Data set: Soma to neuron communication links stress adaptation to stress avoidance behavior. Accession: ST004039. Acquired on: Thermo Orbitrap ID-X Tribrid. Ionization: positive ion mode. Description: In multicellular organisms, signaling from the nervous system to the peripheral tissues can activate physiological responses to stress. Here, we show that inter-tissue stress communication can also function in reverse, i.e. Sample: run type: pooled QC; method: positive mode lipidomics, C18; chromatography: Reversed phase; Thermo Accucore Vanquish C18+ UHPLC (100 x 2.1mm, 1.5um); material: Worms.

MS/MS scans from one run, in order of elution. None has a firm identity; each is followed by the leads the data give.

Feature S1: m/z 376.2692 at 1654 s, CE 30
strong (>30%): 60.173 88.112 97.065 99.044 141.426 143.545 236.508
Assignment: Composition C19H38NO6+; not identified further. A better scan would help confirm this. The spectrum may be mixed.

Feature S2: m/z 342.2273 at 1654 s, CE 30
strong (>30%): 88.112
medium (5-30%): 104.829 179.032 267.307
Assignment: Tentative composition C18H32NO5+. This ion alone may not settle the call. The spectrum may be mixed.

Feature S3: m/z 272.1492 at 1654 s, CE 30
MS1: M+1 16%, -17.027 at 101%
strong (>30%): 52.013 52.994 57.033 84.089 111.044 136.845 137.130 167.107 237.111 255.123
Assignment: Likely formula C13H18O5 ([M+NH4]+, ion C13H22NO5+).

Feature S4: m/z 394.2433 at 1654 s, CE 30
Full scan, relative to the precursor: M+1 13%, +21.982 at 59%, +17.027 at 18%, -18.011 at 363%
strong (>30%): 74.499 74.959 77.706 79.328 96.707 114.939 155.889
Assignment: Tentative composition C18H36NO8+. This ion alone may not settle the call. Much of the strong signal is not assigned to this ion.

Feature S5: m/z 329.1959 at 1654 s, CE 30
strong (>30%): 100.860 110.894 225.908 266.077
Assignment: Tentative composition C17H29O6+. This ion alone may not settle the call. Much of the strong signal is not assigned to this ion. The spectrum may be mixed.

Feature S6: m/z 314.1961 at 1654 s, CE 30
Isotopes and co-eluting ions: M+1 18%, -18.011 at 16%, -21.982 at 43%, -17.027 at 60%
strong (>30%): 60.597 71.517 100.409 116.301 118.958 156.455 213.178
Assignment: Tentative composition C16H28NO5+. This ion alone may not settle the call. Much of the strong signal is not assigned to this ion.

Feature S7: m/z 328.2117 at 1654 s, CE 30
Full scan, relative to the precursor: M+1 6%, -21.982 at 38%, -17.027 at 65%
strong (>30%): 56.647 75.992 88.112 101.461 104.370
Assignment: Composition C17H30NO5+; not identified further. A better scan would help confirm this. Much of the strong signal is not assigned to this ion.

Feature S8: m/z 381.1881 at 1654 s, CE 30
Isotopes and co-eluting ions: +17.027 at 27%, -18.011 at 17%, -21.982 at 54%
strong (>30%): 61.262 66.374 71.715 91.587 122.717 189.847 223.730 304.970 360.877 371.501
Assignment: Tentative composition C18H30NaO7+. This ion alone may not settle the call. Much of the strong signal is not assigned to this ion.

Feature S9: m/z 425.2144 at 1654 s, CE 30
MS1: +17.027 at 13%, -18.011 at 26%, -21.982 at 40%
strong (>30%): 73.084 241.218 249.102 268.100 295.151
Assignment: Tentative composition C20H34NaO8+. This ion alone may not settle the call. Much of the strong signal is not assigned to this ion.

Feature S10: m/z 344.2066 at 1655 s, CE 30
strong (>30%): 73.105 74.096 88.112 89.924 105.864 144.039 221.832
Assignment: Tentative composition C17H30NO6+. A better scan would help confirm this. Much of the strong signal is not assigned to this ion. The spectrum may be mixed.

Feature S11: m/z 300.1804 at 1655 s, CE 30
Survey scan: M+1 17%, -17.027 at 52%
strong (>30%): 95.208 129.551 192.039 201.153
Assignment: Tentative composition C15H26NO5+. A better scan would help confirm this. Much of the strong signal is not assigned to this ion.

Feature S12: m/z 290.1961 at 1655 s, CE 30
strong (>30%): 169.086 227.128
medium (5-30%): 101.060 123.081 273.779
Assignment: Tentative composition C14H28NO5+. Much of the strong signal is not assigned to this ion. The spectrum may be mixed.

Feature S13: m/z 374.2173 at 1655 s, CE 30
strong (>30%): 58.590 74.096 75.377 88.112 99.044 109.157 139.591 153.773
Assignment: Tentative composition C18H32NO7+. A better scan would help confirm this. The spectrum may be mixed.

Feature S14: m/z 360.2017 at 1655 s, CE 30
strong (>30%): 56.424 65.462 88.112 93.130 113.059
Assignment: Tentative composition C17H30NO7+. A better scan would help confirm this. Much of the strong signal is not assigned to this ion. The spectrum may be mixed.

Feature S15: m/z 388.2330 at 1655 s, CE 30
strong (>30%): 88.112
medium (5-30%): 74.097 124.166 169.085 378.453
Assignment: Tentative composition C19H34NO7+. This ion alone may not settle the call. The spectrum may be mixed.

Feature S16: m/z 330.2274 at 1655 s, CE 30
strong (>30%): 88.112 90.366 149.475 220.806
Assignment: Composition C17H32NO5+; not identified further. A better scan would help confirm this. Much of the strong signal is not assigned to this ion. The spectrum may be mixed.

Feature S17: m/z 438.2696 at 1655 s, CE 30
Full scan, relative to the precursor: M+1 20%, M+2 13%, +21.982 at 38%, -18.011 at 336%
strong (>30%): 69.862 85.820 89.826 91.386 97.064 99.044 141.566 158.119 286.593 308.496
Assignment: Tentative composition C20H40NO9+. This ion alone may not settle the call. Much of the strong signal is not assigned to this ion.

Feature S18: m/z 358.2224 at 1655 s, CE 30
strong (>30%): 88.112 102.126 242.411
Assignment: Tentative composition C18H32NO6+. A better scan would help confirm this. The spectrum may be mixed.

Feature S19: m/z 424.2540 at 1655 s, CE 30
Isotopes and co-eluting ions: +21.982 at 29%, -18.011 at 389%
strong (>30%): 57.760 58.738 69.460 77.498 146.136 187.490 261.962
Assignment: Tentative composition C19H38NO9+. This ion alone may not settle the call. Much of the strong signal is not assigned to this ion.

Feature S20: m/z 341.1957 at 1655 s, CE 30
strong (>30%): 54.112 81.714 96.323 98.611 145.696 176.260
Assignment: Tentative composition C18H29O6+. This ion alone may not settle the call. Much of the strong signal is not assigned to this ion. The spectrum may be mixed.

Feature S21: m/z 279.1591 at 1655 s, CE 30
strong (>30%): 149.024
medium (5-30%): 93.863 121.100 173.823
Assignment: Likely formula C16H22O4 ([M+H]+, ion C16H23O4+). Class: Benzene and substituted derivatives. The spectrum may be mixed.
Possible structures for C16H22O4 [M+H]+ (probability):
- Dibutyl phthalate, CCCCOC(=O)c1ccccc1C(=O)OCCCC 0.26
- Diisobutyl phthalate, CC(C)COC(=O)c1ccccc1C(=O)OCC(C)C 0.04
- Octyl hydrogen phthalate, CCCCCCCCOC(=O)c1ccccc1C(=O)O 0.03
- other 0.67

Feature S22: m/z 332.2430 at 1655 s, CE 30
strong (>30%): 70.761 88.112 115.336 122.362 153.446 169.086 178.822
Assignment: Tentative composition C17H34NO5+. Much of the strong signal is not assigned to this ion. The spectrum may be mixed.

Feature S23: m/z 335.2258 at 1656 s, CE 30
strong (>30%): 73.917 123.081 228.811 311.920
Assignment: Tentative composition C16H32NO6+. What was isolated is the M+1 isotope of that ion. The spectrum may be mixed.

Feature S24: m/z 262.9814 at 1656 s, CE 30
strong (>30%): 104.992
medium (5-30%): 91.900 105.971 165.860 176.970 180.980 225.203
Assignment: Reads as inorganic or metal-containing ion.

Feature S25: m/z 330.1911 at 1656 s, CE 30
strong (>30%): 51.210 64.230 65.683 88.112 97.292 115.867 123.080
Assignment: Tentative composition C16H28NO6+. Much of the strong signal is not assigned to this ion. The spectrum may be mixed.

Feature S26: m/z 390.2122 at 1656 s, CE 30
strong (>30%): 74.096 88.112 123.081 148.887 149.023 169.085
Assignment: Tentative composition C18H32NO8+. The spectrum may be mixed.

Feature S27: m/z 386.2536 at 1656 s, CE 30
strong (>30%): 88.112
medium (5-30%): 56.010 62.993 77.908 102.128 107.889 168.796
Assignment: Tentative composition C20H36NO6+. A better scan would help confirm this. Much of the strong signal is not assigned to this ion. The spectrum may be mixed.

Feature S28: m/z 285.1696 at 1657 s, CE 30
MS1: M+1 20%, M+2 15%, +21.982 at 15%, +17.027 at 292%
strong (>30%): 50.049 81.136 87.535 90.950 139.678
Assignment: Tentative composition C15H25O5+. This ion alone may not settle the call. Much of the strong signal is not assigned to this ion.

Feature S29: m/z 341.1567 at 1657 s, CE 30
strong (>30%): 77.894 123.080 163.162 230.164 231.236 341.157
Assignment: Tentative composition C15H26NaO7+. This ion alone may not settle the call. The spectrum may be mixed.

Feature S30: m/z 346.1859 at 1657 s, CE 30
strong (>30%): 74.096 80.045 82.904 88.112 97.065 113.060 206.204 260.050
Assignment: Tentative composition C16H28NO7+. This spectrum alone may not be enough to confirm it. The spectrum may be mixed.

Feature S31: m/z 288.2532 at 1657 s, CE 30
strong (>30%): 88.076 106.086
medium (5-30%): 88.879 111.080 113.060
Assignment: Tentatively Lauryl diethanolamide, CCCCCCCCCCCC(=O)N(CCO)CCO or a related isomer (C16H33NO3, [M+H]+). The spectrum may be mixed.
Possible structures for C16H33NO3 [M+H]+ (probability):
- Lauryl diethanolamide, CCCCCCCCCCCC(=O)N(CCO)CCO 0.32
- other 0.68

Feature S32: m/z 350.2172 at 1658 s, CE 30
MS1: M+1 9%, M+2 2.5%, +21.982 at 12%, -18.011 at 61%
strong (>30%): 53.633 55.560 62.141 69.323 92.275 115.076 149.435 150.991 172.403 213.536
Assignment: Composition C16H32NO7+; not identified further. A better scan would help confirm this. Much of the strong signal is not assigned to this ion.

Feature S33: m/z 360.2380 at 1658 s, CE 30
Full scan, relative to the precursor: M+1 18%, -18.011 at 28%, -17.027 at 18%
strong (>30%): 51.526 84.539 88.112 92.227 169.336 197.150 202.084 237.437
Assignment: Composition C18H34NO6+; not identified further. A better scan would help confirm this. Much of the strong signal is not assigned to this ion.

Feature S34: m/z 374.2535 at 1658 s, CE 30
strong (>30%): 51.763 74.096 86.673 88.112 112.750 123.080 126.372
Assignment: Tentative composition C19H36NO6+. A better scan would help confirm this. The spectrum may be mixed.
